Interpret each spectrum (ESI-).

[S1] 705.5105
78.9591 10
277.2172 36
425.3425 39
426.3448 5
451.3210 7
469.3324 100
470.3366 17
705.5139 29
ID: Tentative composition C45H69O6-. Estimated probability 0.72. Energy setting: 27.5.
Annotated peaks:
  m/z 277.2172 C18H29O2-
  m/z 425.3425 C29H45O2-
  m/z 469.3324 C30H45O4-
  m/z 705.5139 precursor

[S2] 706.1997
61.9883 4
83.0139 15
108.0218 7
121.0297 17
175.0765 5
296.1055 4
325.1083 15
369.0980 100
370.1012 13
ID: Tentative formulas, best first: C32H36NO17- (score 0.60, explains 96%). Top candidate: [M-H]- of C32H37NO17. Under C32H36NO17-: assigned ions: 369.0980 C20H17O7-, 325.1083 C19H17O5-, 175.0765 C11H11O2-, 121.0297 C7H5O2-, 83.0139 C4H3O2-. Energy setting: 27.5.

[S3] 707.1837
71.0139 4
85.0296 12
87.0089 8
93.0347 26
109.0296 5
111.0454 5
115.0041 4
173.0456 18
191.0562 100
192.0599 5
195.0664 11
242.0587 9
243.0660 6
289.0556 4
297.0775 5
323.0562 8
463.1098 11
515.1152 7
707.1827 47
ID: Tentative composition C32H35O18-. This spectrum alone may not be enough to confirm it. Estimated probability 0.73. Energy setting: 27.5.
Annotated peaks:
  m/z 71.0139 C3H3O2-
  m/z 85.0296 C4H5O2-
  m/z 87.0089 C3H3O3-
  m/z 93.0347 C6H5O-
  m/z 109.0296 C6H5O2-
  m/z 111.0454 C6H7O2-
  m/z 115.0041 C4H3O4-
  m/z 173.0456 C7H9O5-
  m/z 191.0562 C7H11O6-
  m/z 195.0664 C10H11O4-
  m/z 243.0660 C14H11O4-
  m/z 297.0775 C17H13O5-
  m/z 323.0562 C18H11O6-
  m/z 463.1098 C18H23O14-
  m/z 707.1827 precursor
Candidates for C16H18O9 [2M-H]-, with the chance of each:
  Chlorogenic Acid, O=C(C=Cc1ccc(O)c(O)c1)OC1CC(O)(C(=O)O)CC(O)C1O: 0.30
  none of these: 0.70

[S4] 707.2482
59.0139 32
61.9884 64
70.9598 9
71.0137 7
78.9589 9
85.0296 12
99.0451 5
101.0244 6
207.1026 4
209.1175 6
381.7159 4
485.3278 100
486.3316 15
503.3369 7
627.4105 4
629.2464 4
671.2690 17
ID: Fragments with one fitting formula: 101.0244 C4H5O3-, 85.0296 C4H5O2-, 71.0137 C3H3O2-, 59.0139 C2H3O2-. Energy setting: 27.5.

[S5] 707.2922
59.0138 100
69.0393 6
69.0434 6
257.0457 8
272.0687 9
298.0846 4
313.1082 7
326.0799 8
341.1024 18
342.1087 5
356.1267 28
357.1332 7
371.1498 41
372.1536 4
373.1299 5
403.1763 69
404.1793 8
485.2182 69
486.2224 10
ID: Ion C35H47O15-, likely [M+CH3COO]- of C33H44O13; structure open. Estimated probability 0.85. Energy setting: 27.5.
Annotated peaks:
  m/z 59.0138 C2H3O2-
  m/z 257.0457 C14H9O5-
  m/z 313.1082 C18H17O5-
  m/z 356.1267 C20H20O6-•
  m/z 371.1498 C21H23O6-
  m/z 373.1299 C20H21O7-
  m/z 403.1763 C22H27O7-
  m/z 485.2182 C27H33O8-

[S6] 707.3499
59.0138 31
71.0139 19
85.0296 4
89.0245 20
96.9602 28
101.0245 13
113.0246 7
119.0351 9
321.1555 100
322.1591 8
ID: Fragments with one fitting formula: 119.0351 C4H7O4-, 113.0246 C5H5O3-, 101.0245 C4H5O3-, 89.0245 C3H5O3-, 71.0139 C3H3O2-, 59.0138 C2H3O2-. Often a marker: 89.0245 (lactate); isomers are possible. Energy setting: 27.5.

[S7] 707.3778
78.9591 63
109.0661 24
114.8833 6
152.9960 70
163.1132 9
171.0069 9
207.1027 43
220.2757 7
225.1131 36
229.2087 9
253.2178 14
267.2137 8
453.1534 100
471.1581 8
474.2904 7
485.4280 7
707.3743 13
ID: Tentative composition C34H60O13P-. Energy setting: 27.5.
Annotated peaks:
  m/z 78.9591 O3P-
  m/z 109.0661 C7H9O-
  m/z 152.9960 C3H6O5P-
  m/z 163.1132 C11H15O-
  m/z 171.0069 C3H8O6P-
  m/z 207.1027 C12H15O3-
  m/z 225.1131 C12H17O4-
  m/z 253.2178 C16H29O2-
  m/z 453.1534 C18H30O11P-
  m/z 707.3743 precursor

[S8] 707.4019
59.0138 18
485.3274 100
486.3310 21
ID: Ion C38H59O12-, likely [M+CH3COO]- of C36H56O10; structure open. Class: Prenol lipids. Estimated probability 0.82. Energy setting: 27.5.
Annotated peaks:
  m/z 59.0138 C2H3O2-
  m/z 485.3274 C30H45O5-

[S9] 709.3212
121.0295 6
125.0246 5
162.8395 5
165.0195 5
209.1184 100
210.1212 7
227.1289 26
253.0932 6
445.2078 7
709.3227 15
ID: Tentatively the lipid MGDG 24:4;O4 (C33H54O14, [M+Cl]-). Estimated probability 0.55. Energy setting: 27.5.
Annotated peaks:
  m/z 121.0295 C7H5O2-
  m/z 125.0246 C6H5O3-
  m/z 165.0195 C8H5O4-
  m/z 209.1184 C12H17O3-
  m/z 227.1289 C12H19O4-
  m/z 253.0932 C9H17O8-
  m/z 445.2078 C21H33O10-
  m/z 709.3227 precursor

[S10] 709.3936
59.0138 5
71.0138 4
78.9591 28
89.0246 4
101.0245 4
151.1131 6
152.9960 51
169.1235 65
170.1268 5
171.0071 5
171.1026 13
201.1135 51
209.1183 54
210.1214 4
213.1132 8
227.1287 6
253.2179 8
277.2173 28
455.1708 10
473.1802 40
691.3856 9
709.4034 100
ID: Losses from the precursor: H2O to 691.3856. Tentative formulas, best first: C34H62O13P- (score 0.70, explains 95%). Top candidate: [M-H]- of C34H63O13P. Under C34H62O13P-: fragments: 691.3856 C34H60O12P-, 473.1802 C18H34O12P-, 455.1708 C18H32O11P-, 277.2173 C18H29O2-, 253.2179 C16H29O2-, 227.1287 C12H19O4-, 213.1132 C11H17O4-, 209.1183 C12H17O3-, 201.1135 C10H17O4-, 171.1026 C9H15O3-, 171.0071 C3H8O6P-, 169.1235 C10H17O2-, 152.9960 C3H6O5P-, 151.1131 C10H15O-, 101.0245 C4H5O3-, 89.0246 C3H5O3-, 78.9591 O3P-, 71.0138 C3H3O2-, 59.0138 C2H3O2-. Energy setting: 27.5.

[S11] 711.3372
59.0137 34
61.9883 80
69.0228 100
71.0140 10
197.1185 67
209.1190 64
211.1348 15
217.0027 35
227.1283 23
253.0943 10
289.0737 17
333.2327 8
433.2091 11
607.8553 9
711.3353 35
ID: Fragments with one fitting formula: 71.0140 C3H3O2-, 59.0137 C2H3O2-. Energy setting: 27.5.

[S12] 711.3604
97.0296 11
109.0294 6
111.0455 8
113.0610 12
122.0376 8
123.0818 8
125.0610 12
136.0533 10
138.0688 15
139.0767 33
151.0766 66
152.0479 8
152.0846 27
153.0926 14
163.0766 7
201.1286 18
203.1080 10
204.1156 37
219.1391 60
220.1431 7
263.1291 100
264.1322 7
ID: Tentative composition C36H55O14-. Estimated probability 0.81. Energy setting: 27.5.
Annotated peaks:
  m/z 97.0296 C5H5O2-
  m/z 109.0294 C6H5O2-
  m/z 111.0455 C6H7O2-
  m/z 113.0610 C6H9O2-
  m/z 123.0818 C8H11O-
  m/z 125.0610 C7H9O2-
  m/z 136.0533 C8H8O2-•
  m/z 138.0688 C8H10O2-•
  m/z 139.0767 C8H11O2-
  m/z 151.0766 C9H11O2-
  m/z 152.0846 C9H12O2-•
  m/z 153.0926 C9H13O2-
  m/z 163.0766 C10H11O2-
  m/z 201.1286 C14H17O-
  m/z 203.1080 C13H15O2-
  m/z 204.1156 C13H16O2-•
  m/z 219.1391 C14H19O2-
  m/z 263.1291 C15H19O4-

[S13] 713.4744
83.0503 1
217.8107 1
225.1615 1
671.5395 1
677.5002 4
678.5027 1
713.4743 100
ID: Losses from the precursor: HCl to 677.5002. Fragments with one fitting formula: 83.0503 C5H7O-. Energy setting: 27.5.

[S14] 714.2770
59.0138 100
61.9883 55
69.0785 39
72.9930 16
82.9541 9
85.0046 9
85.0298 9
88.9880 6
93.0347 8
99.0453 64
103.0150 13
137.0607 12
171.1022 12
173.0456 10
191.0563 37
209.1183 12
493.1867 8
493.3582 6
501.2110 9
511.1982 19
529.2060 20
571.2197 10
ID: Tentative composition C36H44NO14-. Estimated probability 0.62. Energy setting: 27.5.
Annotated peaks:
  m/z 59.0138 C2H3O2-
  m/z 72.9930 C2HO3-
  m/z 85.0298 C4H5O2-
  m/z 88.9880 C2HO4-
  m/z 93.0347 C6H5O-
  m/z 99.0453 C5H7O2-
  m/z 137.0607 C8H9O2-
  m/z 171.1022 C9H15O3-
  m/z 173.0456 C7H9O5-
  m/z 191.0563 C7H11O6-
  m/z 209.1183 C12H17O3-
  m/z 493.1867 C28H29O8-
  m/z 511.1982 C28H31O9-
  m/z 571.2197 C30H35O11-

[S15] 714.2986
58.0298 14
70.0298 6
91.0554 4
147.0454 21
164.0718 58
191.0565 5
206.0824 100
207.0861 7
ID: Fragments with one fitting formula: 70.0298 C3H4NO-, 58.0298 C2H4NO-. Energy setting: 27.5.

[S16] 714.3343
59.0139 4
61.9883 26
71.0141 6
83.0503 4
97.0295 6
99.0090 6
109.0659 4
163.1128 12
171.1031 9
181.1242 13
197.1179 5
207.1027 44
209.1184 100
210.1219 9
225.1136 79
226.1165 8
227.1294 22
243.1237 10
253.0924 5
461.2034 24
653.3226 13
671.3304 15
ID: Losses from the precursor: HNCO to 671.3304. Fragments with one fitting formula: 171.1031 C9H15O3-, 163.1128 C11H15O-, 99.0090 C4H3O3-, 97.0295 C5H5O2-, 71.0141 C3H3O2-. Energy setting: 27.5.

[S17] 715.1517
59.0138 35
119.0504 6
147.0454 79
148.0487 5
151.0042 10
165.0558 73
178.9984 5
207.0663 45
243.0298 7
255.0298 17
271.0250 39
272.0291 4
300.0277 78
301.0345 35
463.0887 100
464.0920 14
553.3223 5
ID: Ion C33H31O18-, likely [M-H]- of C33H32O18; structure open. Class: Flavonoids. Estimated probability 0.80. Energy setting: 27.5.
Annotated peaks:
  m/z 59.0138 C2H3O2-
  m/z 119.0504 C8H7O-
  m/z 147.0454 C9H7O2-
  m/z 165.0558 C9H9O3-
  m/z 207.0663 C11H11O4-
  m/z 243.0298 C13H7O5-
  m/z 300.0277 C15H8O7-•
  m/z 463.0887 C21H19O12-

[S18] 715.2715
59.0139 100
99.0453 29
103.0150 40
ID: Fragments with one fitting formula: 99.0453 C5H7O2-, 59.0139 C2H3O2-. Tentative formulas, best first: C35H43N2O14- (score 0.19, explains 96%). Energy setting: 27.5.

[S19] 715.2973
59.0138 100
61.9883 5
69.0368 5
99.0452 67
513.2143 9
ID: Tentative composition C37H47O14-. Class: Carboxylic acids and derivatives. Estimated probability 0.87. Energy setting: 27.5.
Annotated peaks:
  m/z 59.0138 C2H3O2-
  m/z 99.0452 C5H7O2-
  m/z 513.2143 C28H33O9-
Candidates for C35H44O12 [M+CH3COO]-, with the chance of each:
  CC=C(C)C(=O)OC1CC2C(C)(C)OC3CC(=O)OC32CC2(O)CC(OC(C)=O)C34OC(C5C=C(C)C(=O)O5)C(C)C3CC3OC34C12: 0.10
  none of these: 0.90

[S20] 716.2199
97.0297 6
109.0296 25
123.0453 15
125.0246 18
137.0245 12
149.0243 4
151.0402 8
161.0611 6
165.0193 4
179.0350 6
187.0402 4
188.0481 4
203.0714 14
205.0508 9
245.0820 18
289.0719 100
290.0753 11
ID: Tentative composition C34H38NO16-. Estimated probability 0.60. Energy setting: 27.5.
Annotated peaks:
  m/z 97.0297 C5H5O2-
  m/z 109.0296 C6H5O2-
  m/z 123.0453 C7H7O2-
  m/z 125.0246 C6H5O3-
  m/z 137.0245 C7H5O3-
  m/z 149.0243 C8H5O3-
  m/z 151.0402 C8H7O3-
  m/z 161.0611 C10H9O2-
  m/z 165.0193 C8H5O4-
  m/z 179.0350 C9H7O4-
  m/z 187.0402 C11H7O3-
  m/z 203.0714 C12H11O3-
  m/z 205.0508 C11H9O4-
  m/z 245.0820 C14H13O4-
  m/z 289.0719 C15H13O6-

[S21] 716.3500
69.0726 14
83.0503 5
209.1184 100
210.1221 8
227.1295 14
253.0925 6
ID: Tentative formulas, best first: C34H54NO15- (score 0.66, explains 74%). Under C34H54NO15-: assigned ions: 253.0925 C9H17O8-, 227.1295 C12H19O4-, 209.1184 C12H17O3-, 83.0503 C5H7O-. Energy setting: 27.5.

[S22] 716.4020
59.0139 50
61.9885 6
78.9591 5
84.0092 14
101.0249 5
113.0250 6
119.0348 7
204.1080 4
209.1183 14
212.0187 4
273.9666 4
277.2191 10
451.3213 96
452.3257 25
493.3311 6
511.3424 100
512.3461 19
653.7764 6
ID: Fragments with one fitting formula: 113.0250 C5H5O3-, 84.0092 C3H2NO2-, 59.0139 C2H3O2-. Energy setting: 27.5.

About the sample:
Organism listed for the study: Schisandra chinensis
Mass spectrometer: Q Exactive
Project: Reference metabolome of Schisandra chinensis, several tissues, redundant spectra removed
